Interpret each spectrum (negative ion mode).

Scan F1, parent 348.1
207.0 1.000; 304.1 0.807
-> Tentatively Ampicillin, CC1(C)SC2C(NC(=O)C(N)c3ccccc3)C(=O)N2C1C(=O)O or a related isomer (C16H19N3O4S, [M-H]-). This scan alone may not settle the call. Confidence 0.56. Retention time: 3000 s. Collision energy 35.
Chance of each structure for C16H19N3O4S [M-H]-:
  Ampicillin, CC1(C)SC2C(NC(=O)C(N)c3ccccc3)C(=O)N2C1C(=O)O, p=56%
  CC1(C)SC2CN(NC(=O)Cc3ccccc3)C(=O)N2C1C(=O)O, p=6%
  Penicillin T, CC1(C)SC2C(NC(=O)Cc3ccc(N)cc3)C(=O)N2C1C(=O)O, p=6%
  cephradine, CC1=C(C(=O)O)N2C(=O)C(NC(=O)C(N)C3=CCC=CC3)C2SC1, p=4%
  other, p=28%

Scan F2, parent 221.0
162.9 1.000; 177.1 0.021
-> The ion is C8H5Cl2O3-. What was isolated is the M+2 isotope of that ion. Retention time: 3001 s. Collision energy 35.

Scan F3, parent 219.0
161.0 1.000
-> Tentative composition C8H5Cl2O3-. Retention time: 2999 s. Collision energy 35.

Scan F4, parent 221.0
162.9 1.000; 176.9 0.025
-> The ion is C8H5Cl2O3-. What was isolated is the M+2 isotope of that ion. Retention time: 3005 s. Collision energy 35.

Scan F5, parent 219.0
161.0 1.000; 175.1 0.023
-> The ion is C8H5Cl2O3-. This scan alone may not settle the call. Retention time: 3002 s. Collision energy 35.

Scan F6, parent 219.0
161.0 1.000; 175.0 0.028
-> Tentative composition C8H5Cl2O3-. This scan alone may not settle the call. Retention time: 3004 s. Collision energy 35.

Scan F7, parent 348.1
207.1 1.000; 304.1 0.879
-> Tentatively Ampicillin, CC1(C)SC2C(NC(=O)C(N)c3ccccc3)C(=O)N2C1C(=O)O or a related isomer (C16H19N3O4S, [M-H]-). This scan alone may not settle the call. Confidence 0.56. Retention time: 3002 s. Collision energy 35.
Chance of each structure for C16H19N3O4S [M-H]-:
  Ampicillin, CC1(C)SC2C(NC(=O)C(N)c3ccccc3)C(=O)N2C1C(=O)O, p=56%
  CC1(C)SC2CN(NC(=O)Cc3ccccc3)C(=O)N2C1C(=O)O, p=6%
  Penicillin T, CC1(C)SC2C(NC(=O)Cc3ccc(N)cc3)C(=O)N2C1C(=O)O, p=6%
  cephradine, CC1=C(C(=O)O)N2C(=O)C(NC(=O)C(N)C3=CCC=CC3)C2SC1, p=4%
  other, p=28%

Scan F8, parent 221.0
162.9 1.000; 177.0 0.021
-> The ion is C8H5Cl2O3-. What was isolated is the M+2 isotope of that ion. Retention time: 3003 s. Collision energy 35.

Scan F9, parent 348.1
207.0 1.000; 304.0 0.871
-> Tentatively Ampicillin, CC1(C)SC2C(NC(=O)C(N)c3ccccc3)C(=O)N2C1C(=O)O or a related isomer (C16H19N3O4S, [M-H]-). This scan alone may not settle the call. Confidence 0.56. Retention time: 2998 s. Collision energy 35.
Chance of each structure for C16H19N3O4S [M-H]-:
  Ampicillin, CC1(C)SC2C(NC(=O)C(N)c3ccccc3)C(=O)N2C1C(=O)O, p=56%
  CC1(C)SC2CN(NC(=O)Cc3ccccc3)C(=O)N2C1C(=O)O, p=6%
  Penicillin T, CC1(C)SC2C(NC(=O)Cc3ccc(N)cc3)C(=O)N2C1C(=O)O, p=6%
  cephradine, CC1=C(C(=O)O)N2C(=O)C(NC(=O)C(N)C3=CCC=CC3)C2SC1, p=4%
  other, p=28%

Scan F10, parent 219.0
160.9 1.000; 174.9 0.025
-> Tentative composition C8H5Cl2O3-. This scan alone may not settle the call. Retention time: 3006 s. Collision energy 35.

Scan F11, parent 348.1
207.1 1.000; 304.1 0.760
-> Tentative composition C16H18N3O4S-. This scan alone may not settle the call. Retention time: 3006 s. Collision energy 35.

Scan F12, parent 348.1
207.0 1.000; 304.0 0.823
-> Tentatively Ampicillin, CC1(C)SC2C(NC(=O)C(N)c3ccccc3)C(=O)N2C1C(=O)O or a related isomer (C16H19N3O4S, [M-H]-). This scan alone may not settle the call. Confidence 0.56. Retention time: 3004 s. Collision energy 35.
Chance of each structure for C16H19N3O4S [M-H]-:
  Ampicillin, CC1(C)SC2C(NC(=O)C(N)c3ccccc3)C(=O)N2C1C(=O)O, p=56%
  CC1(C)SC2CN(NC(=O)Cc3ccccc3)C(=O)N2C1C(=O)O, p=6%
  Penicillin T, CC1(C)SC2C(NC(=O)Cc3ccc(N)cc3)C(=O)N2C1C(=O)O, p=6%
  cephradine, CC1=C(C(=O)O)N2C(=O)C(NC(=O)C(N)C3=CCC=CC3)C2SC1, p=4%
  other, p=28%

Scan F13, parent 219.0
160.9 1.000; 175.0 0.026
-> The ion is C8H5Cl2O3-. This scan alone may not settle the call. Retention time: 3000 s. Collision energy 35.

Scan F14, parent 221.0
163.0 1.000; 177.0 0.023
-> Tentative composition C8H5Cl2O3-. What was isolated is the M+2 isotope of that ion. Retention time: 3000 s. Collision energy 35.

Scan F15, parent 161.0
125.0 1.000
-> Tentative composition C6H3Cl2O-. Possibly formed in the source. Retention time: 3006 s. Collision energy 35.

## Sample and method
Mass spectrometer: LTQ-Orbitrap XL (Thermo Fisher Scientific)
Run details: blank or medium control
Project: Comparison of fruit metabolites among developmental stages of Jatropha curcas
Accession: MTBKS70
